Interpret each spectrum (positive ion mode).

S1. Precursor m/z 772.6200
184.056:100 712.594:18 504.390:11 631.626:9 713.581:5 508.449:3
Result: Ion formula probably C44H87NO7P+. A better scan would help confirm this. Much of the strong signal is not assigned to this ion. RT = 22.6 min

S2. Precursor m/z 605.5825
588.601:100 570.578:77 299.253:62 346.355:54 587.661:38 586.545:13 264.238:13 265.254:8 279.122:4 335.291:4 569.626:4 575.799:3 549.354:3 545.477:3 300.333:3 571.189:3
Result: Likely inorganic or metal-containing ion. A better scan would help confirm this. Estimated probability 0.78. RT = 22.7 min

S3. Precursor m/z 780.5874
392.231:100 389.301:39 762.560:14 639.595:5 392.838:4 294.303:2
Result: Ion formula probably C45H83NO7P+. Likely class: Glycerophospholipids. Estimated probability 0.89. RT = 22.7 min

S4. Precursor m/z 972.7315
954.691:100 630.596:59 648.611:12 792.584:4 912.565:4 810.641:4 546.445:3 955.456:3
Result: Ion formula probably C54H102NO13+. A better scan would help confirm this. RT = 22.9 min

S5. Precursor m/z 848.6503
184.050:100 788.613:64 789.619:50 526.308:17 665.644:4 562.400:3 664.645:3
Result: Ion formula C50H91NO7P+; adduct and structure open. A better scan would help confirm this. RT = 22.6 min

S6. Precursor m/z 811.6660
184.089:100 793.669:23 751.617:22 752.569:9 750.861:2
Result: Tentatively the lipid SM 42:3;O2 (C47H91N2O6P, [M+H]+). A better scan would help confirm this. Estimated probability 0.67. RT = 22.5 min

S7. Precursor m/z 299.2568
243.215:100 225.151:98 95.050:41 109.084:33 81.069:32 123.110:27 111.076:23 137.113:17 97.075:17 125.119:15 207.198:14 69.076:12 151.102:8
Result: Ion formula C18H35O3+; adduct and structure open. A better scan would help confirm this. Much of the strong signal is not assigned to this ion. RT = 22.7 min

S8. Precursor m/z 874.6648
814.683:100 815.632:55[C50H88O6P+ (C2H5NO lost)] 184.043:24 813.745:9 526.337:5 874.667:5[C52H93NO7P+ (precursor)] 690.735:3 309.265:3
Result: Ion formula probably C52H93NO7P+. A better scan would help confirm this. Estimated probability 0.72. RT = 22.8 min

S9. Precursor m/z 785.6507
184.052:100 725.630:46[C43H86N2O4P+ (C2H4O2 lost)] 767.716:18 726.604:16 724.769:5
Result: Probably SM 40:2;O2, C45H89N2O6P, as [M+H]+. Estimated probability 0.72. RT = 22.5 min

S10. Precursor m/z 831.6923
184.074:100[C12H10NO+] 831.692:41[C47H96N2O7P+ (precursor)] 813.680:9[C47H94N2O6P+ (H2O lost)]
Result: Ion C47H96N2O7P+, likely [M+H]+ of C47H95N2O7P; structure open. A better scan would help confirm this. Estimated probability 0.77. RT = 22.5 min

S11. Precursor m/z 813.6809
184.037:100[C4H11NO5P+] 753.624:11[C44H86N2O5P+ (C3H8O lost)] 795.752:11 754.684:6[C46H93NO4P+ (CHNO2 lost)] 796.685:3 185.025:2 783.250:2 688.606:2
Result: Ion C47H94N2O6P+, likely [M+H]+ of C47H93N2O6P; structure open. Likely class: Sphingolipids. Estimated probability 0.84. RT = 22.7 min

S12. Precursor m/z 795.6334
612.568:100 736.560:34[C41H80NNaO6P+ (C3H9N lost)] 613.572:29 146.982:18[C2H5NaO4P+] 737.564:11 572.576:3 590.588:2 795.634:2[C44H89N2NaO6P+ (precursor)]
Result: Ion C44H89N2NaO6P+, likely [M+Na]+ of C44H89N2O6P; structure open. Likely class: Sphingolipids. Estimated probability 0.78. RT = 22.6 min

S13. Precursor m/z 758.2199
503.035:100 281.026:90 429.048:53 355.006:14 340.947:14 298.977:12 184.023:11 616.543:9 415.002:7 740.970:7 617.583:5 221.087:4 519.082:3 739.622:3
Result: Likely siloxane background ion. A better scan would help confirm this. Estimated probability 0.93. RT = 22.8 min

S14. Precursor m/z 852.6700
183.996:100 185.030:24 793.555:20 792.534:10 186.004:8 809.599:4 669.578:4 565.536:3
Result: Ion formula probably C50H93NO7P+. What was isolated is the M+2 isotope of that ion. RT = 22.8 min

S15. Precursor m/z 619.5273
619.529:100[C39H71O5+ (precursor)] 527.482:66[C36H63O2+ (C3H8O3 lost)] 545.493:62[C36H65O3+ (C3H6O2 lost)] 601.519:49[C39H69O4+ (H2O lost)] 95.085:21[C7H11+] 109.101:18[C8H13+] 97.101:16[C7H13+] 123.117:14[C9H15+] 121.101:14[C9H13+] 135.117:13[C10H15+] 149.132:11[C11H17+] 509.471:10[C36H61O+] 111.117:10[C8H15+] 263.237:10[C18H31O+] 337.273:9[C21H37O3+] 137.132:9[C10H17+] 133.101:8[C10H13+] 147.117:8[C11H15+] 161.132:7[C12H17+] 339.289:7[C21H39O3+] 163.148:7[C12H19+] 175.148:7[C13H19+] 151.148:6[C11H19+] 107.085:5[C8H11+] 291.268:5[C20H35O+] 245.226:5[C18H29+] 277.252:5[C19H33O+] 265.252:5[C18H33O+] 165.164:5[C12H21+] 139.112:5[C9H15O+] 189.164:4[C14H21+] 119.085:4[C9H11+] 583.507:4[C39H67O3+ (2 H2O lost)] 179.179:4[C13H23+] 177.164:4[C13H21+] 305.284:4[C21H37O+]
Result: Ion formula probably C39H71O5+. Estimated probability 0.84. RT = 22.5 min

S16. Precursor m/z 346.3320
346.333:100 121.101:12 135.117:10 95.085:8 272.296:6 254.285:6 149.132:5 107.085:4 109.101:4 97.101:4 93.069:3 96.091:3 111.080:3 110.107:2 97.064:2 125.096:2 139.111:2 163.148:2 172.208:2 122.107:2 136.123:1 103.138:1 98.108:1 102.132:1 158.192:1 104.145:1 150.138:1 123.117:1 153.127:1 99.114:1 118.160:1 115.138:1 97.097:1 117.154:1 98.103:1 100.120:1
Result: Fragments with one fitting formula: 139.111 C9H15O+, 135.117 C10H15+, 125.096 C8H13O+, 123.117 C9H15+, 121.101 C9H13+, 111.080 C7H11O+, 109.101 C8H13+, 107.085 C8H11+, 97.101 C7H13+, 97.064 C6H9O+, 95.085 C7H11+, 93.069 C7H9+. RT = 22.6 min

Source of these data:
MS platform: LTQ Velos ETD
Method: LC-MS/MS lipidomics, positive mode
Run type: pooled QC
Project: Undiagnosed Disease Network Study Results, Plasma lipidomics and metabolomics
Tags: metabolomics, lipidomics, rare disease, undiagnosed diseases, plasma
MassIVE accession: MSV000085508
